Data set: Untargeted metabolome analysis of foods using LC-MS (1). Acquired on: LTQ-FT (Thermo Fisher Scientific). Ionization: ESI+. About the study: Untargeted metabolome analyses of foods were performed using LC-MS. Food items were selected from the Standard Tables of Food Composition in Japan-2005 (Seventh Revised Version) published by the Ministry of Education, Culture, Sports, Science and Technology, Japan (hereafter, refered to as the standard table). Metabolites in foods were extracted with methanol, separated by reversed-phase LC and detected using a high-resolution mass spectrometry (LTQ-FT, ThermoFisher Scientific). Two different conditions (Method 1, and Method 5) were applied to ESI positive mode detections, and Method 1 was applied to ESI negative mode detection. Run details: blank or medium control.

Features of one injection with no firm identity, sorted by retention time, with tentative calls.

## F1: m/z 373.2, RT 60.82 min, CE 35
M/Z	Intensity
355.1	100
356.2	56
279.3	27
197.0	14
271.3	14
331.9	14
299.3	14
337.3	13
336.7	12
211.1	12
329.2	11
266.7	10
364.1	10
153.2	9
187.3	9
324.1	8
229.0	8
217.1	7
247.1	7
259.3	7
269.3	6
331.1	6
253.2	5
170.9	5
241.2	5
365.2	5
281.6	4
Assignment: Tentative composition C23H33O4+. This spectrum alone may not be enough to confirm it.

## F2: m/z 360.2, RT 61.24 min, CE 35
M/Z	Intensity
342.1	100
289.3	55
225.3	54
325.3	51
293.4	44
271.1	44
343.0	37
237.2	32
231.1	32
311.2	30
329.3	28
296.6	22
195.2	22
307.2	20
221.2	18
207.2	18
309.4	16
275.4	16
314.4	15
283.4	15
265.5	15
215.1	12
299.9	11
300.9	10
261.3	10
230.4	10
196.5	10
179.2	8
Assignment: Tentative composition C18H34NO6+. This spectrum alone may not be enough to confirm it.

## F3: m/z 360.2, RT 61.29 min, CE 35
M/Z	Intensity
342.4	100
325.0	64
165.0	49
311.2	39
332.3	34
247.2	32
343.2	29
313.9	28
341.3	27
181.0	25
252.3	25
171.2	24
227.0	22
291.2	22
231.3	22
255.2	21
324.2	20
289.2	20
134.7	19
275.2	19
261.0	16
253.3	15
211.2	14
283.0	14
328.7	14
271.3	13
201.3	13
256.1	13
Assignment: Tentative composition C18H34NO6+. This spectrum alone may not be enough to confirm it.

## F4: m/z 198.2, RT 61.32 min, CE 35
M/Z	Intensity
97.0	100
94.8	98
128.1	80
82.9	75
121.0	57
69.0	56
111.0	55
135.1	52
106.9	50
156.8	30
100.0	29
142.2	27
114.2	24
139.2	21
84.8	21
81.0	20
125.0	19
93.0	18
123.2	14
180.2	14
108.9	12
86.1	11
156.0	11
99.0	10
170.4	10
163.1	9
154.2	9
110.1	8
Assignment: Tentative composition C12H24NO+. This spectrum alone may not be enough to confirm it.

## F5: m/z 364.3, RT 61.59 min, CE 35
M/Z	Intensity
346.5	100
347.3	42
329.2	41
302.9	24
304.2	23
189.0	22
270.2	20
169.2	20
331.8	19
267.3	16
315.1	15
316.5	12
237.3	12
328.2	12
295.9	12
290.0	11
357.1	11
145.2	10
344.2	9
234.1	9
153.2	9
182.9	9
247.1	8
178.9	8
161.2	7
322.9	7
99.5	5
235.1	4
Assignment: Tentative composition C18H38NO6+. This spectrum alone may not be enough to confirm it. The spectrum may be mixed.

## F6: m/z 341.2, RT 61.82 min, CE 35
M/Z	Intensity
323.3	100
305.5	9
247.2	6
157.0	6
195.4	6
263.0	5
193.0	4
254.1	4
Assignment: Tentative composition C23H33O2+. This spectrum alone may not be enough to confirm it. The spectrum may be mixed.

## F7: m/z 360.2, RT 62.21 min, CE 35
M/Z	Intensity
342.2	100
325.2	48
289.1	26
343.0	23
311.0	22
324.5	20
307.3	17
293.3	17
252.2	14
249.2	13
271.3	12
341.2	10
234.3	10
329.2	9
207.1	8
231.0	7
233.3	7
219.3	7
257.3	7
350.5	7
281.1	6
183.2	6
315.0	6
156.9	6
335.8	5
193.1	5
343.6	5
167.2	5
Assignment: Tentative composition C18H34NO6+. This spectrum alone may not be enough to confirm it.

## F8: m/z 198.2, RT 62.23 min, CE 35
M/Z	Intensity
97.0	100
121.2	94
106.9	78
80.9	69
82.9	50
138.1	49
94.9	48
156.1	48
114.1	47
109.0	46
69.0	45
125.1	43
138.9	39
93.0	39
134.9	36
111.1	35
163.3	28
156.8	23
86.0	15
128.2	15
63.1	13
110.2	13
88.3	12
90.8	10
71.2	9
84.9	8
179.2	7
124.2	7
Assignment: Tentative composition C12H24NO+. This spectrum alone may not be enough to confirm it.
